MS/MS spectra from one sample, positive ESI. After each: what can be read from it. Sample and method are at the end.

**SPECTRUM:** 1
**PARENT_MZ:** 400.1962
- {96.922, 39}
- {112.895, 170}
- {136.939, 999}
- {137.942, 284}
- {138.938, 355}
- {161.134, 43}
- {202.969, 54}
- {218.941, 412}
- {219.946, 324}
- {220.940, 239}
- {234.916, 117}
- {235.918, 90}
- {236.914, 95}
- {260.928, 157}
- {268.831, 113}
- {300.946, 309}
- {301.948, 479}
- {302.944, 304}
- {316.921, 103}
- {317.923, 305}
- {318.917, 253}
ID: Ion formula C17H31NNaO8+; adduct and structure open. Another ion of the same compound would help confirm this. Some main peaks are unassigned, so the spectrum may be mixed. RT = 0.4 min

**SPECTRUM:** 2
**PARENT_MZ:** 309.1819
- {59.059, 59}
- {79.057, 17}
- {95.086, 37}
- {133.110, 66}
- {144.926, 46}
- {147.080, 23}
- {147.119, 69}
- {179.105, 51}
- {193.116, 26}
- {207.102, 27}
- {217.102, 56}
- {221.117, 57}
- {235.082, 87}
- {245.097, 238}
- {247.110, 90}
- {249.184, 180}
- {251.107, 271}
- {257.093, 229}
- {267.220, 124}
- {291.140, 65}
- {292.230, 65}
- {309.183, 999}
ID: Best ion formula, uncertain: C16H30KO3+. Another ion of the same compound would help confirm this. RT = 0.9 min

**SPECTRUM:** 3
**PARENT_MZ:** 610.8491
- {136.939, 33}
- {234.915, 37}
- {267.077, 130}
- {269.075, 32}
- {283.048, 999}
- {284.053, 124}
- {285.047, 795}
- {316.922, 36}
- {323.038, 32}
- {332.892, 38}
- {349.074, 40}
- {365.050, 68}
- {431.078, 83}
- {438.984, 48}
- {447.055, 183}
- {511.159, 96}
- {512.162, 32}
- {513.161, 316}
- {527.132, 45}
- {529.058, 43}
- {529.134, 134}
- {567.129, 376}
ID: Reads as inorganic or metal-containing ion. This scan alone may not settle the call. Confidence 0.78. RT = 0.5 min

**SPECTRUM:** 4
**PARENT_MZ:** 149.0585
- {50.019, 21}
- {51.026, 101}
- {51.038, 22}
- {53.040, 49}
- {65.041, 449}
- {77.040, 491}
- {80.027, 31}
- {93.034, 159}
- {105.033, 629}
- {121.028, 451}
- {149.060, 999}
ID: Best ion formula, uncertain: C9H9O2+. This scan alone may not settle the call. Confidence 0.80. RT = 0.7 min.
Possible structures for C9H10O3 [M+H-H2O]+ (probability): Ethyl salicylate, CCOC(=O)c1ccccc1O (0.26); none of these (0.74)
Assigned peaks: 93.034 C6H5O+ loss of C3H4O; 105.033 C7H5O+ loss of C2H4O; 121.028 C7H5O2+ loss of C2H4; 149.060 precursor

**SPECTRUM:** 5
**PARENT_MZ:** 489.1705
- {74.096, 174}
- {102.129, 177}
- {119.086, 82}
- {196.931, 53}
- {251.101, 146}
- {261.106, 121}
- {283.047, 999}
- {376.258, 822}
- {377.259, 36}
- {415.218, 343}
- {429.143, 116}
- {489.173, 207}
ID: Small ions: 119.086 C9H11+, 102.129 C6H16N+, 74.096 C4H12N+. No formula scored well. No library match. RT = 0.6 min

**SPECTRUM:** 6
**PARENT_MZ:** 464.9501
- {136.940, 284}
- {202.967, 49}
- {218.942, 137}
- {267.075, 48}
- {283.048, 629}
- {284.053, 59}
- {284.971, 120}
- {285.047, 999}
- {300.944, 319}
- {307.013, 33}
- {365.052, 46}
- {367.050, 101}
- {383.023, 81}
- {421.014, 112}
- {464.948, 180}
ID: Reads as inorganic or metal-containing ion. Confidence 0.80. RT = 0.5 min

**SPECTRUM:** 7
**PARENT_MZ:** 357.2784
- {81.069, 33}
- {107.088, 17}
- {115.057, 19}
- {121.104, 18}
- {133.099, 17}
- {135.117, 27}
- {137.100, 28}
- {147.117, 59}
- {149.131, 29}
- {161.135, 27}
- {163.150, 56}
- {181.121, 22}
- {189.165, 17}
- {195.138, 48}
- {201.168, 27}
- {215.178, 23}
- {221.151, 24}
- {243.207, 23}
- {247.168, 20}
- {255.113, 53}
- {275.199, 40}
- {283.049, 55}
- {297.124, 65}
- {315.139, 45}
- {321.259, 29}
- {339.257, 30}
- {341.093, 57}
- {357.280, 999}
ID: Best ion formula, uncertain: C24H37O2+. RT = 0.6 min

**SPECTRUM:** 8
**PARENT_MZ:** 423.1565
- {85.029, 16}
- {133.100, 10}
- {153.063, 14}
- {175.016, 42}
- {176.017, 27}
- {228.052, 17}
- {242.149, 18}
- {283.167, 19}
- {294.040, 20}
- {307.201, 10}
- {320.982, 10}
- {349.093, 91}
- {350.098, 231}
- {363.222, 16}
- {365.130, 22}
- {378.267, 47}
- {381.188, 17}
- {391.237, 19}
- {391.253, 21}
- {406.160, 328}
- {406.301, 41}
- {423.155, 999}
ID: Best ion formula, uncertain: C23H28KO5+. Another ion of the same compound would help confirm this. RT = 0.9 min

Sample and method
Source: Homo sapiens
Preparation in this study: Serum lipid extraction.
Material: serum
Method: LC-QTOF positive mode
Clinical group: benign multiple sclerosis
Project: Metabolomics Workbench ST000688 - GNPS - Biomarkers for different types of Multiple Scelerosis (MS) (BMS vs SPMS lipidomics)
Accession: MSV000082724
